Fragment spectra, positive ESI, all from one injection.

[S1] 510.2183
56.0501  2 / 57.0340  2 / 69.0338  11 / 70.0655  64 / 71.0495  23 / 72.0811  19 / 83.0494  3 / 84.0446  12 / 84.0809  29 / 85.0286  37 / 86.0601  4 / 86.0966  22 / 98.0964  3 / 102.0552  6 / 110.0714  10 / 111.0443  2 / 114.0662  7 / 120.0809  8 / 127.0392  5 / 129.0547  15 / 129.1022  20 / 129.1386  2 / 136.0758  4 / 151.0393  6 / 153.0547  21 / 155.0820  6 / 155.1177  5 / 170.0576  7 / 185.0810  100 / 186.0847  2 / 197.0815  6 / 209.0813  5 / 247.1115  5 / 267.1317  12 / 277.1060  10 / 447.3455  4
By mass alone: 129.0547 C6H9O3+, 120.0809 C8H10N+, 114.0662 C4H8N3O+, 102.0552 C4H8NO2+, 86.0966 C5H12N+, 85.0286 C4H5O2+, 84.0809 C5H10N+, 84.0446 C4H6NO+, 72.0811 C4H10N+, 71.0495 C4H7O+, 70.0655 C4H8N+, 69.0338 C4H5O+. Often a marker: 86.0966 (leucine or isoleucine immonium), 84.0809 (lysine or pipecolate immonium), 70.0655 (proline immonium); isomers are possible. It comes off at 135 s.

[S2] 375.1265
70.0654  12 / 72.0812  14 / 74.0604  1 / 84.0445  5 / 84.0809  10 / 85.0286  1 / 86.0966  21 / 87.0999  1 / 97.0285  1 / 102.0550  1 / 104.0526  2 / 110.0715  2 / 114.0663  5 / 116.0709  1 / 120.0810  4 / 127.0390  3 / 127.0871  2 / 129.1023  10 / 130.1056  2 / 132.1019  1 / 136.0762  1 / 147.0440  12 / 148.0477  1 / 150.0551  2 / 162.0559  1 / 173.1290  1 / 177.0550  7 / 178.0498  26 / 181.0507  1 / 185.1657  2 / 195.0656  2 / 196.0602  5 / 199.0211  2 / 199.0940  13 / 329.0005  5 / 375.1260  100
Mass differences fit C6H8O6 to 199.0940. By mass alone: 136.0762 C8H10NO+, 129.1023 C6H13N2O+, 127.0871 C6H11N2O+, 120.0810 C8H10N+, 97.0285 C5H5O2+, 86.0966 C5H12N+, 84.0809 C5H10N+, 84.0445 C4H6NO+, 72.0812 C4H10N+, 70.0654 C4H8N+. Often a marker: 120.0810 (phenylalanine immonium), 86.0966 (leucine or isoleucine immonium), 84.0809 (lysine or pipecolate immonium); isomers are possible. It comes off at 136 s.

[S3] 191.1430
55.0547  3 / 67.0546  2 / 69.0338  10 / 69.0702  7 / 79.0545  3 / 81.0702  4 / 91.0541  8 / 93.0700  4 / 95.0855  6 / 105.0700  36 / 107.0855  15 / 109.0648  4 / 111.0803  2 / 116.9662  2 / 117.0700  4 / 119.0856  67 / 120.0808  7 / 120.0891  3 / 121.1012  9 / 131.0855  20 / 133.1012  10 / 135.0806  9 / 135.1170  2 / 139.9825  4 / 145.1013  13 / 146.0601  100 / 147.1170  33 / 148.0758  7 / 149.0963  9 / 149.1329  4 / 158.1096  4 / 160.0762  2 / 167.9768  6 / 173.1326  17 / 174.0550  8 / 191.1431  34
The ion is C13H19O+. It comes off at 136 s.
Peak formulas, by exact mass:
m/z 191.1431 C13H19O+ (precursor)
m/z 173.1326 C13H17+ (H2O lost)
m/z 149.1329 C11H17+ (C2H2O lost)
m/z 149.0963 C10H13O+ (C3H6 lost)
m/z 147.1170 C11H15+ (C2H4O lost)
m/z 145.1013 C11H13+ (C2H6O lost)
m/z 135.0806 C9H11O+ (C4H8 lost)
m/z 133.1012 C10H13+ (C3H6O lost)
m/z 131.0855 C10H11+ (C3H8O lost)
m/z 121.1012 C9H13+ (C4H6O lost)
m/z 119.0856 C9H11+ (C4H8O lost)
m/z 107.0855 C8H11+ (C5H8O lost)
m/z 105.0700 C8H9+ (C5H10O lost)
m/z 95.0855 C7H11+ (C6H8O lost)
m/z 93.0700 C7H9+ (C6H10O lost)
m/z 91.0541 C7H7+
m/z 69.0702 C5H9+
m/z 69.0338 C4H5O+
Chance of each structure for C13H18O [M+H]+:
4-[(E)-but-2-enylidene]-3,5,5-trimethylcyclohex-2-en-1-one, CC=CC=C1C(C)=CC(=O)CC1(C)C (0.08)
4,4,9-trimethyl-8-methylidenebicyclo[3.3.1]non-6-en-2-one, C=C1C=CC2C(C)C1C(=O)CC2(C)C (0.04)
not listed (0.88)

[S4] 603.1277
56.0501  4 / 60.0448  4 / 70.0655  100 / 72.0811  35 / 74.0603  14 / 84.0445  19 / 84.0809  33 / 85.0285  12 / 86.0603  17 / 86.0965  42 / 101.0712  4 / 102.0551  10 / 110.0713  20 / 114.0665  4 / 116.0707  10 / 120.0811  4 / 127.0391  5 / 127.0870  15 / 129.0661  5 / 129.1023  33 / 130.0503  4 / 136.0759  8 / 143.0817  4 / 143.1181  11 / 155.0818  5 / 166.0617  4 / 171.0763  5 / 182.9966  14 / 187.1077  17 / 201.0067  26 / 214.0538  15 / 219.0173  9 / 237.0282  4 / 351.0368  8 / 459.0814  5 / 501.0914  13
By mass alone: 143.1181 C7H15N2O+, 136.0759 C8H10NO+, 129.1023 C6H13N2O+, 129.0661 C5H9N2O2+, 127.0870 C6H11N2O+, 116.0707 C5H10NO2+, 110.0713 C5H8N3+, 102.0551 C4H8NO2+, 86.0965 C5H12N+, 86.0603 C4H8NO+, 85.0285 C4H5O2+, 84.0809 C5H10N+, 84.0445 C4H6NO+, 74.0603 C3H8NO+, 72.0811 C4H10N+, 70.0655 C4H8N+. Often a marker: 110.0713 (histidine immonium), 86.0965 (leucine or isoleucine immonium), 84.0809 (lysine or pipecolate immonium); isomers are possible. It comes off at 137 s.

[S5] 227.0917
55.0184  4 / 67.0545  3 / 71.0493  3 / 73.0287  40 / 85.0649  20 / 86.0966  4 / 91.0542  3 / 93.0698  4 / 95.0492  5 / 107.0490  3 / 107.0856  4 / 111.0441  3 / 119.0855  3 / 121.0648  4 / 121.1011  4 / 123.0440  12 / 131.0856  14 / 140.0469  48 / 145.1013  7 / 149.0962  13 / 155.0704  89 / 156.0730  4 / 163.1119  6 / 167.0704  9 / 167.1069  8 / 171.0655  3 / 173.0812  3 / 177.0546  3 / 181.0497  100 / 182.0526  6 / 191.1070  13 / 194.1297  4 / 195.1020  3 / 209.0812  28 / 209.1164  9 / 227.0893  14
Tentatively COc1cc(C(=O)CCO)cc(OC)c1O (C11H14O5, [M+H]+). It comes off at 138 s.
Peak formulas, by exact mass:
m/z 227.0893 C11H15O5+ (precursor)
m/z 209.0812 C11H13O4+ (H2O lost)
m/z 181.0497 C9H9O4+ (C2H6O lost)
m/z 167.0704 C9H11O3+ (C2H4O2 lost)
m/z 155.0704 C8H11O3+ (C3H4O2 lost)
m/z 149.0962 C10H13O+ (CH2O4 lost)
m/z 140.0469 C7H8O3+•
m/z 131.0856 C10H11+ (CH4O5 lost)
m/z 123.0440 C7H7O2+
m/z 95.0492 C6H7O+
m/z 85.0649 C5H9O+
m/z 73.0287 C3H5O2+
m/z 55.0184 C3H3O+
Chance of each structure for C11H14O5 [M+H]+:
COc1cc(C(=O)CCO)cc(OC)c1O (0.63)
not listed (0.37)

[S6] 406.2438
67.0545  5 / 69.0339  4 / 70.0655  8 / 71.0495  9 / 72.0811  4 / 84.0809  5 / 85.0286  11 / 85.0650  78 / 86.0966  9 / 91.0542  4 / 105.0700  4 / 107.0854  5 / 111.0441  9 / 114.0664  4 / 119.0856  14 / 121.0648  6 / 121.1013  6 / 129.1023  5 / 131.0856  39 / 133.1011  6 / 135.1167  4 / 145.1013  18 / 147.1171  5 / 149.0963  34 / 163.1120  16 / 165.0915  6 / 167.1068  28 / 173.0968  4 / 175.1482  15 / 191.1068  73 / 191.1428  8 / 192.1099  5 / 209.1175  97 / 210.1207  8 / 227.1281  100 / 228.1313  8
C19H36NO8+; most likely C19H32O8 as [M+NH4]+. No structure assigned. It comes off at 139 s.
Peak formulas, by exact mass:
m/z 227.1281 C12H19O4+
m/z 209.1175 C12H17O3+
m/z 191.1428 C13H19O+
m/z 191.1068 C12H15O2+
m/z 175.1482 C13H19+
m/z 173.0968 C12H13O+
m/z 167.1068 C10H15O2+
m/z 165.0915 C10H13O2+
m/z 163.1120 C11H15O+
m/z 149.0963 C10H13O+
m/z 147.1171 C11H15+
m/z 145.1013 C11H13+
m/z 133.1011 C10H13+
m/z 131.0856 C10H11+
m/z 121.1013 C9H13+
m/z 121.0648 C8H9O+
m/z 119.0856 C9H11+
m/z 111.0441 C6H7O2+
m/z 107.0854 C8H11+
m/z 105.0700 C8H9+
m/z 85.0650 C5H9O+
m/z 85.0286 C4H5O2+
m/z 71.0495 C4H7O+
m/z 69.0339 C4H5O+
m/z 67.0545 C5H7+

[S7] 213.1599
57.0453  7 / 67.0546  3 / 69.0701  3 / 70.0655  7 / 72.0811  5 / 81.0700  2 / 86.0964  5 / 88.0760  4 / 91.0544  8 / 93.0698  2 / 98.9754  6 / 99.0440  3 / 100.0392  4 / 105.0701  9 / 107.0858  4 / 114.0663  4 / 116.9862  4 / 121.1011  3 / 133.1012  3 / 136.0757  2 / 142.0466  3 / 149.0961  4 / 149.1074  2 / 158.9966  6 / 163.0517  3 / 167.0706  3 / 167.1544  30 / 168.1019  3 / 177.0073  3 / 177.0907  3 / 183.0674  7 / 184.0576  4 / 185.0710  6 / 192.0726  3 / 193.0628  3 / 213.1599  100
Tentative composition C11H21N2O2+. It comes off at 139 s.
Peak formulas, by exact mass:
m/z 213.1599 C11H21N2O2+ (precursor)
m/z 168.1019 C9H14NO2+ (C2H7N lost)
m/z 167.1544 C10H19N2+ (CH2O2 lost)
m/z 149.1074 C9H13N2+ (C2H8O2 lost)
m/z 149.0961 C10H13O+ (CH8N2O lost)
m/z 136.0757 C8H10NO+ (C3H11NO lost)
m/z 133.1012 C10H13+ (CH8N2O2 lost)
m/z 121.1011 C9H13+ (C2H8N2O2 lost)
m/z 107.0858 C8H11+
m/z 105.0701 C8H9+
m/z 100.0392 C4H6NO2+
m/z 99.0440 C5H7O2+
m/z 93.0698 C7H9+
m/z 91.0544 C7H7+
m/z 88.0760 C4H10NO+
m/z 86.0964 C5H12N+
m/z 81.0700 C6H9+
m/z 72.0811 C4H10N+
m/z 70.0655 C4H8N+
m/z 69.0701 C5H9+
m/z 67.0546 C5H7+
m/z 57.0453 C2H5N2+

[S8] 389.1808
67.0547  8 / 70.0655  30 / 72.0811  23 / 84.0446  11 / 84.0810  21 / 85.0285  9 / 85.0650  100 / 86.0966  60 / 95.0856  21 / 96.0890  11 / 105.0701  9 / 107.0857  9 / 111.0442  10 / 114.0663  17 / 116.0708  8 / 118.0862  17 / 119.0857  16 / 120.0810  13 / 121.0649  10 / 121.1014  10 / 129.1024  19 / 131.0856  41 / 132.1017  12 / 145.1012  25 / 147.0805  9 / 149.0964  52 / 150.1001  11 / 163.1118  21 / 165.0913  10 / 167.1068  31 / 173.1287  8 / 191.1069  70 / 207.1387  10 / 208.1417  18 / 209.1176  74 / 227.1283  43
Mass differences fit C6H10O5 to 227.1283, C6H12O6 to 209.1176. By mass alone: 149.0964 C10H13O+, 145.1012 C11H13+, 131.0856 C10H11+, 129.1024 C6H13N2O+, 121.1014 C9H13+, 121.0649 C8H9O+, 120.0810 C8H10N+, 119.0857 C9H11+, 118.0862 C5H12NO2+, 116.0708 C5H10NO2+, 111.0442 C6H7O2+, 107.0857 C8H11+, 105.0701 C8H9+, 95.0856 C7H11+, 86.0966 C5H12N+, 85.0650 C5H9O+, 85.0285 C4H5O2+, 84.0810 C5H10N+, 84.0446 C4H6NO+, 72.0811 C4H10N+, 70.0655 C4H8N+, 67.0547 C5H7+. Often a marker: 86.0966 (leucine or isoleucine immonium), 84.0810 (lysine or pipecolate immonium), 70.0655 (proline immonium); isomers are possible. It comes off at 142 s.
